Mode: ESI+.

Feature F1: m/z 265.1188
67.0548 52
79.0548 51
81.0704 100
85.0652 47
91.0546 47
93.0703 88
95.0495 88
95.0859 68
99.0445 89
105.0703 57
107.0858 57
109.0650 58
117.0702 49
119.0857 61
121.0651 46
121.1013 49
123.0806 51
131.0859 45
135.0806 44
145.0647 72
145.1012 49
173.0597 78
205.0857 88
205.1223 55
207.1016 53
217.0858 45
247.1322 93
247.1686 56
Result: [M+H]+ of C13H16N2O4, probably Phenylacetylglutamine, NC(=O)CCC(NC(=O)Cc1ccccc1)C(=O)O. Class: Carboxylic acids and derivatives. A better scan would help confirm this. RT = 4.8 min.
Annotated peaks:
m/z 67.0548 C5H7+
m/z 79.0548 C6H7+ (*c1ccccc1)
m/z 81.0704 C6H9+
m/z 85.0652 C5H9O+
m/z 91.0546 C7H7+ benzyl/tropylium
m/z 93.0703 C7H9+ (*Cc1ccccc1)
m/z 95.0495 C6H7O+
m/z 95.0859 C7H11+
m/z 99.0445 C5H7O2+
m/z 105.0703 C8H9+
m/z 107.0858 C8H11+
m/z 109.0650 C7H9O+
m/z 117.0702 C9H9+
m/z 119.0857 C9H11+
m/z 121.0651 C8H9O+ (*C(=O)Cc1ccccc1)
m/z 121.1013 C9H13+
m/z 123.0806 C8H11O+
m/z 131.0859 C10H11+
m/z 135.0806 C9H11O+
m/z 145.0647 C10H9O+
m/z 145.1012 C11H13+
m/z 173.0597 C11H9O2+
m/z 205.0857 C12H13O3+
m/z 207.1016 C12H15O3+
Structure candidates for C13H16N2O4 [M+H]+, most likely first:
Phenylacetylglutamine, NC(=O)CCC(NC(=O)Cc1ccccc1)C(=O)O (75%)
2-amino-5-oxo-5-[(2-phenylacetyl)amino]pentanoic acid, NC(CCC(=O)NC(=O)Cc1ccccc1)C(=O)O (3%)
something else (22%)

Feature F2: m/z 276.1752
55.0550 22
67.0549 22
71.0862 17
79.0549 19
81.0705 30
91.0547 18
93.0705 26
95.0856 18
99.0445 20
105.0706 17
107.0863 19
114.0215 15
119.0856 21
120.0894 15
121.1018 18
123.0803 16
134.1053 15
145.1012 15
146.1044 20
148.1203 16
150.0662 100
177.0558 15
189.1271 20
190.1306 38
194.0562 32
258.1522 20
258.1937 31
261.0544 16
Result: Ion formula probably C20H22N+. A better scan would help confirm this. RT = 4.8 min

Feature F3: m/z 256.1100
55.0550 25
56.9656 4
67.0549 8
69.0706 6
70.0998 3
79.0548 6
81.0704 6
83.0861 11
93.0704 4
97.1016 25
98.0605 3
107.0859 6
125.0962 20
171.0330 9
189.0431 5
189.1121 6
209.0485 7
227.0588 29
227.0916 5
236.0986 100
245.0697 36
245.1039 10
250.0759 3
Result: Ion formula probably C13H19ClNO2+. A better scan would help confirm this. Much of the strong signal is not assigned to this ion. RT = 4.8 min

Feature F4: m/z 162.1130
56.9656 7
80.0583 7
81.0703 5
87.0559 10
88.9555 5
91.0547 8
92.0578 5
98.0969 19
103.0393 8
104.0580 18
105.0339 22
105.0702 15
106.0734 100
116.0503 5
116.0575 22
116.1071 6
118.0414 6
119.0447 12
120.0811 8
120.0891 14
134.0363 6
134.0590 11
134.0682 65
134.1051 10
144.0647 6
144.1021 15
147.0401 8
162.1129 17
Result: Composition C7H16NO3+; not identified further. A better scan would help confirm this. Much of the strong signal is not assigned to this ion. RT = 4.8 min

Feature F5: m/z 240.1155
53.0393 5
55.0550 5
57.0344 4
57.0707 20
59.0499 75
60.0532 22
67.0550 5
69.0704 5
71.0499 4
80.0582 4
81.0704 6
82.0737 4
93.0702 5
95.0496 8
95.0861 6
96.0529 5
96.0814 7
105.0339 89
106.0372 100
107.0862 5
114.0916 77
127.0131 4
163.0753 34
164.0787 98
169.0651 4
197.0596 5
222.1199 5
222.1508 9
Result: By mass alone: 96.0814 C6H10N+, 95.0861 C7H11+, 93.0702 C7H9+, 81.0704 C6H9+, 59.0499 C3H7O+, 57.0707 C4H9+. No formula scored well. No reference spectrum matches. RT = 4.8 min

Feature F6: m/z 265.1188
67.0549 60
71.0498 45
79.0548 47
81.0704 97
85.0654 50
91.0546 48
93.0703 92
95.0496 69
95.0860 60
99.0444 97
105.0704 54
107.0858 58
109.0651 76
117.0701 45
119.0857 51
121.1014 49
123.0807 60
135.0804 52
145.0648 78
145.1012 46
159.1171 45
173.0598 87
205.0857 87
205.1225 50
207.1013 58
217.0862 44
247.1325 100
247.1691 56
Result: Composition C13H17N2O4+; not identified further. Class: Carboxylic acids and derivatives. A better scan would help confirm this. RT = 4.8 min.
Annotated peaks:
m/z 67.0549 C5H7+
m/z 71.0498 C4H7O+
m/z 79.0548 C6H7+
m/z 81.0704 C6H9+
m/z 85.0654 C5H9O+
m/z 91.0546 C7H7+
m/z 93.0703 C7H9+
m/z 95.0496 C6H7O+
m/z 95.0860 C7H11+
m/z 99.0444 C5H7O2+
m/z 105.0704 C8H9+
m/z 107.0858 C8H11+
m/z 109.0651 C7H9O+
m/z 117.0701 C9H9+
m/z 119.0857 C9H11+
m/z 121.1014 C9H13+
m/z 123.0807 C8H11O+
m/z 135.0804 C9H11O+
m/z 145.0648 C10H9O+
m/z 145.1012 C11H13+
m/z 159.1171 C12H15+
m/z 173.0598 C11H9O2+
m/z 205.0857 C12H13O3+
m/z 207.1013 C12H15O3+

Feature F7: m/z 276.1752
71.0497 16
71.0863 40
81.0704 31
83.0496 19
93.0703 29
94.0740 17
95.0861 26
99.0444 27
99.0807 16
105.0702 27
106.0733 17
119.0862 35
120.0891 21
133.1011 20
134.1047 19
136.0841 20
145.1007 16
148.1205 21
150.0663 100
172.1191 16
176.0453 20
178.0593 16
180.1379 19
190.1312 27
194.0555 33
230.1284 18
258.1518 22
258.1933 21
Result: Ion formula probably C20H22N+. A better scan would help confirm this. RT = 4.8 min

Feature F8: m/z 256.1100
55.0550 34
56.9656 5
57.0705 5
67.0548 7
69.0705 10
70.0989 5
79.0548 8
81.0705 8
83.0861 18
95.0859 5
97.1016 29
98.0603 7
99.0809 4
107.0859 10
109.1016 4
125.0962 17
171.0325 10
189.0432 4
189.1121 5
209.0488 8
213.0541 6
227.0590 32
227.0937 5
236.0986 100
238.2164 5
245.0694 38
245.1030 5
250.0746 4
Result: Ion formula probably C13H19ClNO2+. A better scan would help confirm this. RT = 4.8 min

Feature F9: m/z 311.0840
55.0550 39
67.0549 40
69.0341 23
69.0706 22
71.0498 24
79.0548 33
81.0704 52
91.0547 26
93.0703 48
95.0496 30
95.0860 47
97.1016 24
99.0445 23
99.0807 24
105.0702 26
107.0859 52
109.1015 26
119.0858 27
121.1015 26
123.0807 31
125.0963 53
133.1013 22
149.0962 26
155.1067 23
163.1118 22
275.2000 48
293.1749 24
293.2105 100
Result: By mass alone: 119.0858 C9H11+, 109.1015 C8H13+, 107.0859 C8H11+, 105.0702 C8H9+, 97.1016 C7H13+, 95.0860 C7H11+, 93.0703 C7H9+, 91.0547 C7H7+, 81.0704 C6H9+, 79.0548 C6H7+, 71.0498 C4H7O+, 69.0706 C5H9+, 69.0341 C4H5O+, 67.0549 C5H7+, 55.0550 C4H7+. Often a marker: 91.0547 (benzyl or tropylium); isomers are possible. No formula scored well. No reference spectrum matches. RT = 4.8 min

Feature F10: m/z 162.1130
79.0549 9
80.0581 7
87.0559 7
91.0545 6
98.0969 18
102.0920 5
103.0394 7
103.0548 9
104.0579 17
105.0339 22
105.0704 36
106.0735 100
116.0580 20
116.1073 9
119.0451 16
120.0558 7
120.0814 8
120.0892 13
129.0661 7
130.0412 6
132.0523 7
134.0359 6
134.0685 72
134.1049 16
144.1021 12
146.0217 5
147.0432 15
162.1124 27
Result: Composition C7H16NO3+; not identified further. A better scan would help confirm this. Much of the strong signal is not assigned to this ion. RT = 4.8 min

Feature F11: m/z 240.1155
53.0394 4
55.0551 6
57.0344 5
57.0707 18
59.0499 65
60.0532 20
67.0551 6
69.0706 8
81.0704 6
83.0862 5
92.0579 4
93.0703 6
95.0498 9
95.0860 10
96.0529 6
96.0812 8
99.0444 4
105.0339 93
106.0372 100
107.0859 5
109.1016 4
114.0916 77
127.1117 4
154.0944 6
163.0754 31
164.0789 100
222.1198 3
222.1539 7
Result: By mass alone: 96.0812 C6H10N+, 95.0860 C7H11+, 95.0498 C6H7O+, 93.0703 C7H9+, 83.0862 C6H11+, 81.0704 C6H9+, 69.0706 C5H9+, 67.0551 C5H7+, 59.0499 C3H7O+, 57.0707 C4H9+, 57.0344 C3H5O+, 55.0551 C4H7+. No formula scored well. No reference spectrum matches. RT = 4.8 min

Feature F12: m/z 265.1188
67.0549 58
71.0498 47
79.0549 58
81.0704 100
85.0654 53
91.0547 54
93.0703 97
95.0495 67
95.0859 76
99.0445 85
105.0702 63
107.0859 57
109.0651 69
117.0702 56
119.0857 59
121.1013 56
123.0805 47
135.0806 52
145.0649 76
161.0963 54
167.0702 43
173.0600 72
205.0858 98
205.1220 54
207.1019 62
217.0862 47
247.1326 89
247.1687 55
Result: Ion formula probably C13H17N2O4+. RT = 4.8 min.
Annotated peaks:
m/z 67.0549 C5H7+
m/z 71.0498 C4H7O+
m/z 79.0549 C6H7+
m/z 81.0704 C6H9+
m/z 85.0654 C5H9O+
m/z 91.0547 C7H7+
m/z 93.0703 C7H9+
m/z 95.0495 C6H7O+
m/z 95.0859 C7H11+
m/z 99.0445 C5H7O2+
m/z 105.0702 C8H9+
m/z 107.0859 C8H11+
m/z 109.0651 C7H9O+
m/z 117.0702 C9H9+
m/z 119.0857 C9H11+
m/z 121.1013 C9H13+
m/z 123.0805 C8H11O+
m/z 135.0806 C9H11O+
m/z 145.0649 C10H9O+
m/z 161.0963 C11H13O+
m/z 167.0702 C9H11O3+
m/z 173.0600 C11H9O2+
m/z 205.0858 C12H13O3+
m/z 207.1019 C12H15O3+

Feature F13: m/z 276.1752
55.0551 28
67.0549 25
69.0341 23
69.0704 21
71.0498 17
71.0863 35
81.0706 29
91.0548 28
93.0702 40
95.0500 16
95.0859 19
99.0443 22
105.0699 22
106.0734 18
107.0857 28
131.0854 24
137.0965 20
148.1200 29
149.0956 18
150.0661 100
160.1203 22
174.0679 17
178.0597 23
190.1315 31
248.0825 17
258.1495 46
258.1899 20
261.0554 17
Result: Ion formula probably C20H22N+. A better scan would help confirm this. RT = 4.8 min

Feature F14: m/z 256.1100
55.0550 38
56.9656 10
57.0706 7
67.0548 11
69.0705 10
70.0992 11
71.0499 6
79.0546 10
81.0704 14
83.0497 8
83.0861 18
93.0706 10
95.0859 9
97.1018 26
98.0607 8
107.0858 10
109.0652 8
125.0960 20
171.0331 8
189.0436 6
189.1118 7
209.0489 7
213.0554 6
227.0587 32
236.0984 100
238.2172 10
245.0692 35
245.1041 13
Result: Ion formula probably C13H19ClNO2+. A better scan would help confirm this. RT = 4.8 min

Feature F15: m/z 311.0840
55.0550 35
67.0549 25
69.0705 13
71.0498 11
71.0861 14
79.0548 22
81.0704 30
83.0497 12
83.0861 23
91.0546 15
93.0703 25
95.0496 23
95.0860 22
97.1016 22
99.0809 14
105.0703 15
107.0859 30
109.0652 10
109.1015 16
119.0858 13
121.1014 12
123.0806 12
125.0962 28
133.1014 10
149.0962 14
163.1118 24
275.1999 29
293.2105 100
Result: By mass alone: 119.0858 C9H11+, 109.1015 C8H13+, 107.0859 C8H11+, 105.0703 C8H9+, 97.1016 C7H13+, 95.0860 C7H11+, 93.0703 C7H9+, 91.0546 C7H7+, 83.0861 C6H11+, 83.0497 C5H7O+, 81.0704 C6H9+, 79.0548 C6H7+, 71.0861 C5H11+, 71.0498 C4H7O+, 69.0705 C5H9+, 67.0549 C5H7+, 55.0550 C4H7+. Often a marker: 91.0546 (benzyl or tropylium); isomers are possible. No formula scored well. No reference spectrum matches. RT = 4.8 min

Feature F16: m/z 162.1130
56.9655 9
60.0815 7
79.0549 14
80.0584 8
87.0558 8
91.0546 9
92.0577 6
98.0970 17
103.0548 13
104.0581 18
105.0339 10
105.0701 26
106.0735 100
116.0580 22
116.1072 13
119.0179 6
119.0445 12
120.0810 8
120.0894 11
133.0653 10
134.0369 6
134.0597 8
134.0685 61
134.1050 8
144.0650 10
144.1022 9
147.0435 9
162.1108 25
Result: Composition C7H16NO3+; not identified further. A better scan would help confirm this. Much of the strong signal is not assigned to this ion. RT = 4.8 min

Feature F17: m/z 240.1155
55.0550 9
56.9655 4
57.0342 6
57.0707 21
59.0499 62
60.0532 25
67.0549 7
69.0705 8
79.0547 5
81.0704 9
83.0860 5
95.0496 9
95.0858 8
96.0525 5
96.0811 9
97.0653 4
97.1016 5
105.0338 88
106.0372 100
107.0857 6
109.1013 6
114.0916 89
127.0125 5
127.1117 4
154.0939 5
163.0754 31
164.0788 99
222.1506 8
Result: By mass alone: 109.1013 C8H13+, 107.0857 C8H11+, 96.0811 C6H10N+, 95.0858 C7H11+, 83.0860 C6H11+, 81.0704 C6H9+, 69.0705 C5H9+, 67.0549 C5H7+, 59.0499 C3H7O+, 57.0707 C4H9+, 57.0342 C3H5O+, 55.0550 C4H7+. No formula scored well. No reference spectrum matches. RT = 4.8 min

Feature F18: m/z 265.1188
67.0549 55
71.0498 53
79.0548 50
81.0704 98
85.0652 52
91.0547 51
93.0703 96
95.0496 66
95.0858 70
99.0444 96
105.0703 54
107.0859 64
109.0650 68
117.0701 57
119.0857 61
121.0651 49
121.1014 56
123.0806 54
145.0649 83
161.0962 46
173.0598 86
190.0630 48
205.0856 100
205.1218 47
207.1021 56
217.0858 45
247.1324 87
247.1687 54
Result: [M+H]+ of C13H16N2O4, probably Phenylacetylglutamine, NC(=O)CCC(NC(=O)Cc1ccccc1)C(=O)O. Class: Carboxylic acids and derivatives. A better scan would help confirm this. RT = 4.8 min.
Annotated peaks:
m/z 67.0549 C5H7+
m/z 71.0498 C4H7O+
m/z 79.0548 C6H7+ (*c1ccccc1)
m/z 81.0704 C6H9+
m/z 85.0652 C5H9O+
m/z 91.0547 C7H7+ benzyl/tropylium
m/z 93.0703 C7H9+ (*Cc1ccccc1)
m/z 95.0496 C6H7O+
m/z 95.0858 C7H11+
m/z 99.0444 C5H7O2+
m/z 105.0703 C8H9+
m/z 107.0859 C8H11+
m/z 109.0650 C7H9O+
m/z 117.0701 C9H9+
m/z 119.0857 C9H11+
m/z 121.0651 C8H9O+ (*C(=O)Cc1ccccc1)
m/z 121.1014 C9H13+
m/z 123.0806 C8H11O+
m/z 145.0649 C10H9O+
m/z 161.0962 C11H13O+
m/z 173.0598 C11H9O2+
m/z 190.0630 C11H10O3+•
m/z 205.0856 C12H13O3+
m/z 207.1021 C12H15O3+
Structure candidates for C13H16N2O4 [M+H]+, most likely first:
Phenylacetylglutamine, NC(=O)CCC(NC(=O)Cc1ccccc1)C(=O)O (75%)
something else (25%)

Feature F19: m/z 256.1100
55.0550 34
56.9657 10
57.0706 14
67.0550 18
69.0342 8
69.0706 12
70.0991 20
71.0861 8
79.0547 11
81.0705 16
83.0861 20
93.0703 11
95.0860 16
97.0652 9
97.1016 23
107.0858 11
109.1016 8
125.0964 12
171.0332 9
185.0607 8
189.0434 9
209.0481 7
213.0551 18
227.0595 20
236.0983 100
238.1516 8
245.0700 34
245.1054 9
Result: Ion formula probably C13H19ClNO2+. A better scan would help confirm this. RT = 4.8 min.
Annotated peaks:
m/z 55.0550 C4H7+
m/z 57.0706 C4H9+
m/z 67.0550 C5H7+
m/z 69.0342 C4H5O+
m/z 69.0706 C5H9+
m/z 71.0861 C5H11+
m/z 79.0547 C6H7+
m/z 81.0705 C6H9+
m/z 83.0861 C6H11+
m/z 93.0703 C7H9+
m/z 95.0860 C7H11+
m/z 97.0652 C6H9O+
m/z 97.1016 C7H13+
m/z 107.0858 C8H11+
m/z 109.1016 C8H13+
m/z 125.0964 C8H13O+
m/z 213.0551 C10H12ClNO2+•

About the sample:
Source given for the study: chemicals
Acquired on: Q Exactive Plus
Study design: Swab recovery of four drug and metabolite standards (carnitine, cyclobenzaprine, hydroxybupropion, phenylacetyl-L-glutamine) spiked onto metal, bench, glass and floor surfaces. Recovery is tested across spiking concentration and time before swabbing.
Setting: Bench surface
Time: 10080 min
Dose: 10 uM
Material: carnitine
Project: Swabbing Project Massive Documents data
Accession: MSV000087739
